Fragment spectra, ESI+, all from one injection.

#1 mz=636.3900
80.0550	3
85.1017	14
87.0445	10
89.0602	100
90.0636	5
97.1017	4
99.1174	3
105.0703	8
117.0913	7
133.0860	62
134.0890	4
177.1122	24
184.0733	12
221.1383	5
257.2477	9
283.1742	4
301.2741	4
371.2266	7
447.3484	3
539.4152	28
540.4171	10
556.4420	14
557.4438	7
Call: Low-mass fragments fit 133.0860 C6H13O3+, 117.0913 C6H13O2+, 105.0703 C8H9+, 89.0602 C4H9O2+, 87.0445 C4H7O2+, 85.1017 C6H13+. Possible markers: 133.0860 (polyethylene glycol unit), 89.0602 (polyethylene glycol unit). Observed at 5.4 min.

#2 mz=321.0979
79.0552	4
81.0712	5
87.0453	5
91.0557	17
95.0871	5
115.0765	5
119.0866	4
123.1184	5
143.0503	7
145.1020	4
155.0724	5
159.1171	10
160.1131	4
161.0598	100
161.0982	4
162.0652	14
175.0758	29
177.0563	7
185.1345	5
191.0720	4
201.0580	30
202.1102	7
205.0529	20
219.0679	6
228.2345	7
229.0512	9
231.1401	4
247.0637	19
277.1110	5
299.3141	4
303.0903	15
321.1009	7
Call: Best ion formula, uncertain: C16H17O7+. This scan alone may not settle the call. (p = 0.84). Observed at 3.9 min.
Peak formulas, by exact mass: 115.0765 C6H11O2+ | 119.0866 C9H11+ | 143.0503 C10H7O+ | 159.1171 C12H15+ | 161.0598 C10H9O2+ | 175.0758 C11H11O2+ | 321.1009 C16H17O7+ (precursor)

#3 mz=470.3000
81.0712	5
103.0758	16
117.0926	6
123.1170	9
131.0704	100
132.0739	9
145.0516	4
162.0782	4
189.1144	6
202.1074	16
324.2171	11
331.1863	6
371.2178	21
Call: Low-mass fragments fit 131.0704 C6H11O3+, 123.1170 C9H15+, 103.0758 C5H11O2+. Observed at 3.7 min.

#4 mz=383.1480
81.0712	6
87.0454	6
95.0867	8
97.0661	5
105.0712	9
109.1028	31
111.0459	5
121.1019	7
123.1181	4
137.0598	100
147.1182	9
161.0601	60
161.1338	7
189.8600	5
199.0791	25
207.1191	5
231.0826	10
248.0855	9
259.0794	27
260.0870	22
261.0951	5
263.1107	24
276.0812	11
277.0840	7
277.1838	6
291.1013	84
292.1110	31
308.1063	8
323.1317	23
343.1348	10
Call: Best ion formula, uncertain: C20H24NaO6+. The call may need more than this one scan. (p = 0.60). Observed at 4.7 min.
Peak formulas, by exact mass: 95.0867 C7H11+ | 121.1019 C9H13+ | 123.1181 C9H15+ | 137.0598 C8H9O2+ | 161.0601 C10H9O2+ | 161.1338 C12H17+ | 277.0840 C16H14NaO3+ | 291.1013 C19H15O3+ (loss of CH9NaO3) | 292.1110 C19H16O3+•

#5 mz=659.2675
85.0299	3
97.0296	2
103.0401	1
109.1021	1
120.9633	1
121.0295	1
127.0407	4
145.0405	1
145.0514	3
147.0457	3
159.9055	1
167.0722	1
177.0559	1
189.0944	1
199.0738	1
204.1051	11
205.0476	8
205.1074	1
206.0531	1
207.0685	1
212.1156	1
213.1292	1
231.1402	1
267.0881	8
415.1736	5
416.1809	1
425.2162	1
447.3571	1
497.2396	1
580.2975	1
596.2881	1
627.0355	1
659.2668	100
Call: Low-mass fragments fit 145.0514 C7H5N4+, 109.1021 C8H13+. Observed at 3.3 min.

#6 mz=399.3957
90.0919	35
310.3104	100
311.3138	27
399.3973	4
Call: Tentatively CCCCCCCCCCCCCCCCC(=O)NCCC[N+](C)(C)CCO or a related isomer (C24H51N2O2, [M]+). Likely class: Fatty Acyls. (p = 0.51). Observed at 5.5 min.
Peak formulas, by exact mass: 90.0919 C4H12NO+ | 310.3104 C20H40NO+ (loss of C4H11NO) | 399.3973 C24H51N2O2+ (precursor)
Candidates, with the chance of each: 2-hydroxyethyl-dimethyl-[2-(octadecanoylamino)ethyl]azanium, CCCCCCCCCCCCCCCCCC(=O)NCC[N+](C)(C)CCO as [M]+ (0.12) | CCCCCCCCCCCCCCCCC(=O)NCCC[N+](C)(C)CCO as [M]+ (0.11) | N-[2-[ethyl(2-hydroxyethyl)amino]ethyl]octadecanamide, CCCCCCCCCCCCCCCCCC(=O)NCCN(CC)CCO as [M+H]+ (0.03) | none of these (0.74)

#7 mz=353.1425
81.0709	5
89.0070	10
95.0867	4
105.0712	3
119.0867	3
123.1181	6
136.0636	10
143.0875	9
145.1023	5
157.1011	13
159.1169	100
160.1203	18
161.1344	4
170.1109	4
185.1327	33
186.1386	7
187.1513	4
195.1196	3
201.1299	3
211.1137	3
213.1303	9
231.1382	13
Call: Best ion formula, uncertain: C18H25O5S+. (p = 0.80). Observed at 3.6 min.
Peak formulas, by exact mass: 81.0709 C6H9+ | 123.1181 C9H15+ | 145.1023 C11H13+ | 157.1011 C12H13+ | 159.1169 C12H15+ | 185.1327 C14H17+ | 213.1303 C12H21OS+ | 231.1382 C15H19O2+

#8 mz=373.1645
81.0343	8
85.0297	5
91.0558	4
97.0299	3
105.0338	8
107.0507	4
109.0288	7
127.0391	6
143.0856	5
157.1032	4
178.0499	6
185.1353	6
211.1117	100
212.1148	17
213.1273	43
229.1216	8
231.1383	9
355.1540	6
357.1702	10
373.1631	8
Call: Likely formula C21H24O6 ([M+H]+, ion C21H25O6+). (p = 0.79). Observed at 3.4 min.
Peak formulas, by exact mass: 81.0343 C5H5O+ | 105.0338 C7H5O+ | 109.0288 C6H5O2+ | 127.0391 C6H7O3+ | 143.0856 C11H11+ | 211.1117 C15H15O+ | 213.1273 C15H17O+ | 231.1383 C15H19O2+ | 355.1540 C21H23O5+ (loss of H2O) | 373.1631 C21H25O6+ (precursor)

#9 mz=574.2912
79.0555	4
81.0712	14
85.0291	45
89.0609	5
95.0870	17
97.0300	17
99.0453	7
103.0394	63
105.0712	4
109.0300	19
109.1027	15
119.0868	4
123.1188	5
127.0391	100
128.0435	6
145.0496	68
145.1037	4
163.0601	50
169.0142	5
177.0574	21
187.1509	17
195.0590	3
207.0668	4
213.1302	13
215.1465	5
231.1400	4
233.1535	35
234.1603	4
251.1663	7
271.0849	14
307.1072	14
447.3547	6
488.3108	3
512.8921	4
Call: Low-mass fragments fit 127.0391 C6H7O3+, 103.0394 C4H7O3+, 85.0291 C4H5O2+. Observed at 3.6 min.

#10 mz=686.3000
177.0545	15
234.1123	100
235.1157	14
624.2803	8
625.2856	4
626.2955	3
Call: Best ion formula, uncertain: C30H49NNaO15+. Another ion of the same compound would help confirm this. (p = 0.51). Observed at 3.3 min.
Peak formulas, by exact mass: 177.0545 C10H9O3+ | 234.1123 C13H16NO3+ | 625.2856 C29H46NaO13+ (loss of CH3NO2)

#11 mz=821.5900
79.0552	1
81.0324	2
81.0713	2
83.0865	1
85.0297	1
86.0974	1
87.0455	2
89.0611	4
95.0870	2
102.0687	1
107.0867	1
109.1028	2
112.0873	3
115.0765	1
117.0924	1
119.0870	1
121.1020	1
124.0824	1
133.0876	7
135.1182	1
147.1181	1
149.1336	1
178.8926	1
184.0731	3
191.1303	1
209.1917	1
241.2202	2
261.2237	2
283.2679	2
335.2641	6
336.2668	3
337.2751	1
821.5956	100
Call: Low-mass fragments fit 121.1020 C9H13+, 112.0873 C5H10N3+. Observed at 6.2 min.

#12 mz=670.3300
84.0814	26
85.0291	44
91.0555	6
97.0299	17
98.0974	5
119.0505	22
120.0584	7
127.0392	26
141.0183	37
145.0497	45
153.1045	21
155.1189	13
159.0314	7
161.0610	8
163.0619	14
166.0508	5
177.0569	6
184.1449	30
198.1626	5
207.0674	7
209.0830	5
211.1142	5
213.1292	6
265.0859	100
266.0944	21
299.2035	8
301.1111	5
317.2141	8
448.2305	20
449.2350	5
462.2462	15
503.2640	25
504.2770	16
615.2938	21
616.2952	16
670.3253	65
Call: Low-mass fragments fit 155.1189 C8H15N2O+, 127.0392 C6H7O3+, 85.0291 C4H5O2+, 84.0814 C5H10N+. Possible markers: 84.0814 (lysine or pipecolate immonium). Observed at 3.6 min.

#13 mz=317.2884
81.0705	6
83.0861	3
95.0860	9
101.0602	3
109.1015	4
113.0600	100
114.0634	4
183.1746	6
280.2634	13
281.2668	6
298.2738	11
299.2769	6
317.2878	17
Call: Ion formula C18H38NO3+; adduct and structure open. The selected precursor is its M+1 isotope peak. (p = 0.93). Observed at 4.7 min.

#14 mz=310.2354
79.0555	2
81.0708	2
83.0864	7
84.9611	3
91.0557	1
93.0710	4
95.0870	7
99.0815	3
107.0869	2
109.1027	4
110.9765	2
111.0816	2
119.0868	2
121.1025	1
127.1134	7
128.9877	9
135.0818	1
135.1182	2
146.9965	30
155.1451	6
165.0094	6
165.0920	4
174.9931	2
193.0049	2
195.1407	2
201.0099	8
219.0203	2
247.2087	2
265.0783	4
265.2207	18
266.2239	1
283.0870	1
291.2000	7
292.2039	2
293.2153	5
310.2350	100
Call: Ion formula C16H33NNaO3+; adduct and structure open. Another ion of the same compound would help confirm this. Observed at 4.9 min.

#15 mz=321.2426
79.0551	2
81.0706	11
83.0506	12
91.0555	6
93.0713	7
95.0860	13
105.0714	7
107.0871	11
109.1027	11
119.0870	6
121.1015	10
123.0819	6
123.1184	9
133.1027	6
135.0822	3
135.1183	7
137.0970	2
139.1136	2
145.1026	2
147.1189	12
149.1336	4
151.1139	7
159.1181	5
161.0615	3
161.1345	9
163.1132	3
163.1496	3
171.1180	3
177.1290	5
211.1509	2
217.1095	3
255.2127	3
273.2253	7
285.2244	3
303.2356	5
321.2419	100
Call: Ion formula C20H33O3+; adduct and structure open. Observed at 3.8 min.

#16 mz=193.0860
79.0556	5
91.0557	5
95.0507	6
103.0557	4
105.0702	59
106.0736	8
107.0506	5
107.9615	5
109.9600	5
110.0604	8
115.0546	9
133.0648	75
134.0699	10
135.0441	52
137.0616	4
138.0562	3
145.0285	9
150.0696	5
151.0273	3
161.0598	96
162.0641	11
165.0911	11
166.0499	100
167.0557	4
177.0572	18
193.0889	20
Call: Ion formula C11H13O3+; adduct and structure open. Likely class: Phenols. (p = 1.00). Observed at 3.8 min.
Peak formulas, by exact mass: 105.0702 C8H9+ (loss of C3H4O3) | 115.0546 C9H7+ (loss of C2H6O3) | 133.0648 C9H9O+ (loss of C2H4O2) | 135.0441 C8H7O2+ (loss of C3H6O) | 145.0285 C9H5O2+ (loss of C2H8O) | 161.0598 C10H9O2+ (loss of CH4O) | 165.0911 C10H13O2+ (loss of CO)

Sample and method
Organism: Zea mays
Instrument: Q-Exactive
Health: infected
Method: Q-Exactive LC-MS/MS
Dataset: 3D-Maize I
Tags: Maize, Metabolomics, LC-MS/MS
